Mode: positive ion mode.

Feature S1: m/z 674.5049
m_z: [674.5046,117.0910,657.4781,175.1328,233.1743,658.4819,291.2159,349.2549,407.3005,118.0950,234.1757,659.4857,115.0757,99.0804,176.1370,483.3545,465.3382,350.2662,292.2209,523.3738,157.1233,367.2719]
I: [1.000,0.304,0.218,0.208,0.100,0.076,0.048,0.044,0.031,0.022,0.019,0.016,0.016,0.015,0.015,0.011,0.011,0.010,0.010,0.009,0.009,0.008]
label: ["C33H72NO12+ (precursor)","C6H13O2+","C33H69O12+ (NH3 lost)","C9H19O3+","C12H25O4+",null,"C15H31O5+",null,null,null,null,null,"C6H11O2+","C6H11O+",null,null,null,null,null,null,null,null]
Annotation: Tentatively PPG (11), CC(O)COC(C)COC(C)COC(C)COC(C)COC(C)COC(C)COC(C)COC(C)COC(C)COC(C)CO or a related isomer (C33H68O12, [M+NH4]+). Confidence 0.60. Eluted at 5.3 min.
Chance of each structure for C33H68O12 [M+NH4]+: PPG (11), CC(O)COC(C)COC(C)COC(C)COC(C)COC(C)COC(C)COC(C)COC(C)COC(C)COC(C)CO 0.36 | something else 0.64

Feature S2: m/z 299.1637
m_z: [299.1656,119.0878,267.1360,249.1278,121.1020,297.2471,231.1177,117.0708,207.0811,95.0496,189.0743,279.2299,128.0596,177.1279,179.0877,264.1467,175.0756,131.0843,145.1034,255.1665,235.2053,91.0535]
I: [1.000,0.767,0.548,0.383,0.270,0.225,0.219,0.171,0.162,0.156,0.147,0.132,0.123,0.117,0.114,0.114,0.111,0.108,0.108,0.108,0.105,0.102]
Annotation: Ion formula C19H23O3+; adduct and structure open. Eluted at 5.3 min.

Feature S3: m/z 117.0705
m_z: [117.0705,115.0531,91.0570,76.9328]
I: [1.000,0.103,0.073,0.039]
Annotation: Best ion formula, uncertain: C9H9+. May be an in-source fragment. Eluted at 5.1 min.

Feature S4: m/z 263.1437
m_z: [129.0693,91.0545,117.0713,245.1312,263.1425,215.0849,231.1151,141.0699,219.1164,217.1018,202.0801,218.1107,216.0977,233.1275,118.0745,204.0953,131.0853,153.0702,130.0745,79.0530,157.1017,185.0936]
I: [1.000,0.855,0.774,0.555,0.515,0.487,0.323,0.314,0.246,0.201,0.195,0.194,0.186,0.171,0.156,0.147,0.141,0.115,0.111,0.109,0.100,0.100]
label: ["C10H9+","C7H7+",null,"C19H17+ (H2O lost)",null,"C17H11+ (C2H8O lost)","C18H15+ (CH4O lost)","C11H9+","C17H15+ (C2H4O lost)","C17H13+ (C2H6O lost)",null,null,null,null,null,null,"C10H11+","C12H9+",null,"C6H7+","C12H13+",null]
Annotation: Best ion formula, uncertain: C19H19O+. Confidence 0.81. Eluted at 5.0 min.

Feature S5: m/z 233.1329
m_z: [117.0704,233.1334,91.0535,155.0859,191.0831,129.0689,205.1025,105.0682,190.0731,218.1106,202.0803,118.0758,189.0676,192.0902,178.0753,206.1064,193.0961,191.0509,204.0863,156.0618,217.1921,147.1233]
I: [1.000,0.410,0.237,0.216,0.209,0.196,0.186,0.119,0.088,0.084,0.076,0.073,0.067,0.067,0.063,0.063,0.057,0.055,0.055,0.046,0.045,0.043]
label: ["C9H9+","C18H17+ (precursor)","C7H7+","C12H11+ (C6H6 lost)",null,"C10H9+",null,null,null,null,null,null,null,null,null,null,null,null,null,null,null,null]
Annotation: Best ion formula, uncertain: C18H17+. This scan alone may not settle the call. Confidence 0.86. Eluted at 5.2 min.

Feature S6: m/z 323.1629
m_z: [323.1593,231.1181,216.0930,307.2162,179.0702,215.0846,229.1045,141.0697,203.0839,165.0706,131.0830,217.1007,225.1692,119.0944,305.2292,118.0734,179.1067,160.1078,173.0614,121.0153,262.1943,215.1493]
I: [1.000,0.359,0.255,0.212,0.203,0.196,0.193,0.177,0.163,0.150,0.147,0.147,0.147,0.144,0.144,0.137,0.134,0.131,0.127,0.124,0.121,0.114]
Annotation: Low-mass fragments fit 165.0706 C13H9+, 141.0697 C11H9+. Formula: undetermined. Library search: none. Eluted at 5.1 min.

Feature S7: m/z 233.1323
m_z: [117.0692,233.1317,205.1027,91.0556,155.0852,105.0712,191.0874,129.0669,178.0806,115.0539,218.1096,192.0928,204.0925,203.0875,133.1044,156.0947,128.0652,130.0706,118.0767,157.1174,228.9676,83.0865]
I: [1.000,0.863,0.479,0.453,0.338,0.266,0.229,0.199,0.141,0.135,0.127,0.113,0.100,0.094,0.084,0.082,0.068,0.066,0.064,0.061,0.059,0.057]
label: ["C9H9+","C18H17+ (precursor)",null,null,"C12H11+ (C6H6 lost)",null,null,null,null,"C9H7+","C17H14+•",null,"C16H12+•",null,null,null,null,null,null,null,null,null]
Annotation: Best ion formula, uncertain: C18H17+. This scan alone may not settle the call. Confidence 0.86. Eluted at 5.1 min.

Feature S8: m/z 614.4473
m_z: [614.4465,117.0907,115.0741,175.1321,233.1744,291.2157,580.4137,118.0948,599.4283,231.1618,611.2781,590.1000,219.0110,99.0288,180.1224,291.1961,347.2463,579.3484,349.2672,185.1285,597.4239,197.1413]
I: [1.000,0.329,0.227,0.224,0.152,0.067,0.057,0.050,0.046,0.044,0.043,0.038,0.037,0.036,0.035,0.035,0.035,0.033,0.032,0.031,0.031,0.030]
label: ["C30H64NO11+ (precursor)","C6H13O2+","C6H11O2+","C9H19O3+","C12H25O4+","C15H31O5+",null,null,null,"C15H21NO+•",null,null,null,null,"C7H18NO4+","C18H27O3+",null,null,null,null,null,null]
Annotation: Best ion formula, uncertain: C30H64NO11+. Confidence 0.59. Eluted at 5.1 min.

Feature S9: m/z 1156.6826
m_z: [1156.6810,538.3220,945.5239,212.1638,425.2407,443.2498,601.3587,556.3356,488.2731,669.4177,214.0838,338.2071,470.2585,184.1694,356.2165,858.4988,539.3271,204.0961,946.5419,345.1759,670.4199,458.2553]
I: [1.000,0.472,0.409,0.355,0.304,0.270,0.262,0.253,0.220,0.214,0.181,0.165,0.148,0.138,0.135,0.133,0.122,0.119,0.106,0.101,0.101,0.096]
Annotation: Formula: undetermined. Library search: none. Eluted at 5.0 min.

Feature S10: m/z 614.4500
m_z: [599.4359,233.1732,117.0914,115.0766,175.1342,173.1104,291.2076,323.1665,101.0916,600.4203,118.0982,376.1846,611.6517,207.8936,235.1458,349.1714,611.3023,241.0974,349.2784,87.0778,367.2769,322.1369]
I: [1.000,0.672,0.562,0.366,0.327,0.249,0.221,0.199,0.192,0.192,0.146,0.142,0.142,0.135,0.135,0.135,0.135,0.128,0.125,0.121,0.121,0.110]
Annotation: Low-mass fragments fit 118.0982 C4H12N3O+, 117.0914 C6H13O2+. Formula: undetermined. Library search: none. Eluted at 5.1 min.

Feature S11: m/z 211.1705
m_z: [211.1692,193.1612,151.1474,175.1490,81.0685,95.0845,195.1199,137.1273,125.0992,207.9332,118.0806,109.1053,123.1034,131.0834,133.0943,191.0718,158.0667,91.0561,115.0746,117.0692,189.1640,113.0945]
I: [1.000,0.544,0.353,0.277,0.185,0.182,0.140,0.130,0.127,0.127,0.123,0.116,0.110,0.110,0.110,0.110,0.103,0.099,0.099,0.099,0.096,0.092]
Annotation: Best ion formula, uncertain: C13H23O2+. Eluted at 5.1 min.

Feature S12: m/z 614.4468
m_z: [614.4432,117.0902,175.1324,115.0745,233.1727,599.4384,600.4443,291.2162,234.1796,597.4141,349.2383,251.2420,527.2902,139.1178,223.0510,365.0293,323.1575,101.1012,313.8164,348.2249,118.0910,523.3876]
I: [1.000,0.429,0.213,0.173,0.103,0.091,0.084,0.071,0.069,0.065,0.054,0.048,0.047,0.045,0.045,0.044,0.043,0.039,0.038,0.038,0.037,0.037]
label: ["C30H64NO11+ (precursor)","C6H13O2+","C9H19O3+","C6H11O2+",null,null,null,"C15H31O5+",null,null,null,null,null,null,null,null,null,null,null,null,null,null]
Annotation: Best ion formula, uncertain: C30H64NO11+. Confidence 0.59. Eluted at 5.1 min.

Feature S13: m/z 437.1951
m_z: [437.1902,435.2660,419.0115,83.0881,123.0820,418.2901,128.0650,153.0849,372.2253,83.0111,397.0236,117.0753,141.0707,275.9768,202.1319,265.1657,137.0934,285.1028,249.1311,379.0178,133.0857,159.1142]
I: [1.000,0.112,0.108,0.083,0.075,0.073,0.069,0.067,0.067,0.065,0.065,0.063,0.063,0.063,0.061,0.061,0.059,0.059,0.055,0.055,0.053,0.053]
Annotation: Best ion formula, uncertain: C24H30NaO6+. This scan alone may not settle the call. Eluted at 5.2 min.

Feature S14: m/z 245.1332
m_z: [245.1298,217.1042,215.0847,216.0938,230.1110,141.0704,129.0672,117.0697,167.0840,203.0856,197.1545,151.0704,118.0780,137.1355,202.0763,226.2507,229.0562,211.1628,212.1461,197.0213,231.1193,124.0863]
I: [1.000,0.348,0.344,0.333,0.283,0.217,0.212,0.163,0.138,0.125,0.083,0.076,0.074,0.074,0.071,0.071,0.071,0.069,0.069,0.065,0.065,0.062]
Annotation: Losses from the precursor: C3H6 to 203.0856. Low-mass fragments fit 141.0704 C11H9+. Formula: undetermined. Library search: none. Eluted at 5.0 min.

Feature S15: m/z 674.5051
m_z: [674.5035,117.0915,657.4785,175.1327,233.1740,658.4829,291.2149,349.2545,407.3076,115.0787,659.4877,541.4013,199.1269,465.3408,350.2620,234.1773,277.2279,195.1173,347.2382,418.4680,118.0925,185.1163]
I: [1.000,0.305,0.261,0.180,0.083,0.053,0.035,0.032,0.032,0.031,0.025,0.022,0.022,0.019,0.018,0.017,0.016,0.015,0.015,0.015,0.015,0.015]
label: ["C33H72NO12+ (precursor)","C6H13O2+","C33H69O12+ (NH3 lost)","C9H19O3+","C12H25O4+",null,"C15H31O5+",null,null,null,null,null,null,null,null,null,null,"C15H15+","C25H31O+",null,null,"C10H17O3+"]
Annotation: [M+NH4]+ of C33H68O12, probably PPG (11), CC(O)COC(C)COC(C)COC(C)COC(C)COC(C)COC(C)COC(C)COC(C)COC(C)COC(C)CO. Likely class: Organooxygen compounds. Confidence 0.80. Eluted at 5.2 min.
Chance of each structure for C33H68O12 [M+NH4]+: PPG (11), CC(O)COC(C)COC(C)COC(C)COC(C)COC(C)COC(C)COC(C)COC(C)COC(C)COC(C)CO 0.80 | something else 0.20

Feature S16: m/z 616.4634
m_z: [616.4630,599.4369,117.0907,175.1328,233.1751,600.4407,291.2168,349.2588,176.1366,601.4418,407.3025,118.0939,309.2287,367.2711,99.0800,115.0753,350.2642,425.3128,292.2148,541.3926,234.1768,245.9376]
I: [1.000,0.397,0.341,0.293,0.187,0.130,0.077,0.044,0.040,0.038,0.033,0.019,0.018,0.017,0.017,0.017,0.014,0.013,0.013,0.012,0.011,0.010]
label: ["C30H66NO11+ (precursor)","C30H63O11+ (NH3 lost)","C6H13O2+","C9H19O3+","C12H25O4+",null,"C15H31O5+",null,null,null,null,null,null,null,"C6H11O+","C6H11O2+",null,null,null,null,null,null]
Annotation: [M+NH4]+ of C30H62O11, probably PPG (10), CC(O)COC(C)COC(C)COC(C)COC(C)COC(C)COC(C)COC(C)COC(C)COC(C)CO. Likely class: Organooxygen compounds. Confidence 0.75. Eluted at 5.0 min.
Chance of each structure for C30H62O11 [M+NH4]+: PPG (10), CC(O)COC(C)COC(C)COC(C)COC(C)COC(C)COC(C)COC(C)COC(C)COC(C)CO 0.75 | CC(O)COC(C)COC(C)COC(C)COC(C)COCC(C)OCC(C)OCC(C)OCC(C)OCC(C)O 0.07 | something else 0.18

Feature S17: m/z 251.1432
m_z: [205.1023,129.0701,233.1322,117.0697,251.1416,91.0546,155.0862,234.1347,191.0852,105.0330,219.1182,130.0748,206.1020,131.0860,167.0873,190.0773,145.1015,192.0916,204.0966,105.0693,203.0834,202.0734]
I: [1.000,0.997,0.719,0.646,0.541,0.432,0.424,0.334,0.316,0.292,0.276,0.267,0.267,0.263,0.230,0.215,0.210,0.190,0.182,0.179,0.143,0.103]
label: [null,"C10H9+","C18H17+ (H2O lost)","C9H9+","C18H19O+ (precursor)","C7H7+","C12H11+ (C6H8O lost)",null,"C15H11+ (C3H8O lost)","C7H5O+",null,null,null,"C10H11+",null,"C15H10+•","C11H13+",null,null,"C8H9+",null,null]
Annotation: Ion formula C18H19O+; adduct and structure open. Confidence 0.99. Eluted at 5.1 min.

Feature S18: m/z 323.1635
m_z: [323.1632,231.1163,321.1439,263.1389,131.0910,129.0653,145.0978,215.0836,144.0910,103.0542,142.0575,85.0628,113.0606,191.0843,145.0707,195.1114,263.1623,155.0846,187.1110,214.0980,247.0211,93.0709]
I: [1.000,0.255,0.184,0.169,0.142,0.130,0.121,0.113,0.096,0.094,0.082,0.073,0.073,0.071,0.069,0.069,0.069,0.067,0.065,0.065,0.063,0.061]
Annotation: Low-mass fragments fit 155.0846 C12H11+, 129.0653 C5H9N2O2+, 103.0542 C8H7+. Formula: undetermined. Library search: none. Eluted at 5.1 min.

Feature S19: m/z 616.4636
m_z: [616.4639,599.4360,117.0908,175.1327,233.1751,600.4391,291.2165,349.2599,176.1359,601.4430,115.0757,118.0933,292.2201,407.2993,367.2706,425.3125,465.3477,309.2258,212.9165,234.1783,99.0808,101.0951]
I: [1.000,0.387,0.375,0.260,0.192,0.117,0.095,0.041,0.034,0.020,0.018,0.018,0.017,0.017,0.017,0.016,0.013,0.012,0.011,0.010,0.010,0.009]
label: ["C30H66NO11+ (precursor)","C30H63O11+ (NH3 lost)","C6H13O2+","C9H19O3+","C12H25O4+",null,"C15H31O5+",null,null,null,"C6H11O2+",null,null,null,"C18H39O7+","C21H45O8+",null,null,null,null,null,null]
Annotation: [M+NH4]+ of C30H62O11, probably PPG (10), CC(O)COC(C)COC(C)COC(C)COC(C)COC(C)COC(C)COC(C)COC(C)COC(C)CO. Confidence 0.79. Eluted at 5.0 min.
Chance of each structure for C30H62O11 [M+NH4]+: PPG (10), CC(O)COC(C)COC(C)COC(C)COC(C)COC(C)COC(C)COC(C)COC(C)COC(C)CO 0.79 | CC(O)COC(C)COC(C)COC(C)COC(C)COCC(C)OCC(C)OCC(C)OCC(C)OCC(C)O 0.03 | something else 0.18

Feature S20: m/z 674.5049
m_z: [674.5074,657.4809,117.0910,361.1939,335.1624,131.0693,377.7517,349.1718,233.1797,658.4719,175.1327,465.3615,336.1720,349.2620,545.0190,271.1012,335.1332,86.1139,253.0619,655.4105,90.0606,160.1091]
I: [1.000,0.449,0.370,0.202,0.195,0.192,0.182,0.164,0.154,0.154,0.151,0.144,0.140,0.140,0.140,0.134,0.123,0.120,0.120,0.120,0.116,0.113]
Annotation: Ion formula C33H72NO12+; adduct and structure open. This scan alone may not settle the call. Eluted at 5.2 min.

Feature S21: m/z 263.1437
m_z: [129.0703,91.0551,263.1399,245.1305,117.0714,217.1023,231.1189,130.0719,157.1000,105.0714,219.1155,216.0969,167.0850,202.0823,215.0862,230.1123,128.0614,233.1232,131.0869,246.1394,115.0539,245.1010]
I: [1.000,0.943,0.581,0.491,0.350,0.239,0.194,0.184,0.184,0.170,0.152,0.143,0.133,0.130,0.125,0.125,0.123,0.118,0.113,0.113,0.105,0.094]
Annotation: Losses from the precursor: C2H6O to 217.1023. Ranked ion formulas (unconfirmed): C19H19O+ (score 0.94, explains 56%). If C19H19O+: fragments: 245.1305 C19H17+, 219.1155 C17H15+, 215.0862 C17H11+, 167.0850 C13H11+, 157.1000 C12H13+, 129.0703 C10H9+, 115.0539 C9H7+, 91.0551 C7H7+. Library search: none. Eluted at 5.1 min.

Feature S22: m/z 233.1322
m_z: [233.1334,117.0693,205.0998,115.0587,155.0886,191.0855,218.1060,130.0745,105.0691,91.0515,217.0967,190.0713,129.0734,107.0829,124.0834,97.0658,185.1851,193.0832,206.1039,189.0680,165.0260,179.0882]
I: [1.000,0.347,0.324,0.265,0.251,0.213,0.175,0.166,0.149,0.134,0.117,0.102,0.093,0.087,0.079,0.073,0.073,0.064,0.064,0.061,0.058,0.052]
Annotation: Best ion formula, uncertain: C18H17+. Eluted at 5.1 min.

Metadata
MS platform: maXis
Study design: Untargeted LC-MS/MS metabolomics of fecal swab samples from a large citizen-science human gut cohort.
Sample metadata: run type: blank
Dataset: AmericanGut3K dataset
